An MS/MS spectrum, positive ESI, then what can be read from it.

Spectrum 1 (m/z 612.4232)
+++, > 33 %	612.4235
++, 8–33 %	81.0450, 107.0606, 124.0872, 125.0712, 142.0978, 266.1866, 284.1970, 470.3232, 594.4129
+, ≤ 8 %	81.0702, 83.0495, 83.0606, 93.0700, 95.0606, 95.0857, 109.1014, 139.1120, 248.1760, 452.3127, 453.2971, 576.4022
Neutral losses: H2O to 594.4129, 2 H2O to 576.4022. Ranked ion formulas (unconfirmed): C32H58N3O8+ 0.88. Top candidate: [M+H]+ of C32H57N3O8. If C32H58N3O8+: assigned ions: 594.4129 C32H56N3O7+, 576.4022 C32H54N3O6+, 470.3232 C24H44N3O6+, 453.2971 C24H41N2O6+, 452.3127 C24H42N3O5+, 284.1970 C14H26N3O3+, 266.1866 C14H24N3O2+, 248.1760 C14H22N3O+, 142.0978 C6H12N3O+, 139.1120 C9H15O+, 125.0712 C6H9N2O+, 124.0872 C6H10N3+, 109.1014 C8H13+, 107.0606 C6H7N2+, 95.0857 C7H11+, 95.0606 C5H7N2+, 93.0700 C7H9+, 83.0606 C4H7N2+, 81.0702 C6H9+, 81.0450 C4H5N2+. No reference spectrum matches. RT = 8.8 min

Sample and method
Source: Solanum lycopersicum
Mass spectrometer: Q Exactive
This injection: material: Endocarp; method: Scherzo column, positive ESI, Q Exactive; extract: methanol-water (1:1)
Study: Tomato Endophyte Positive Mode
MassIVE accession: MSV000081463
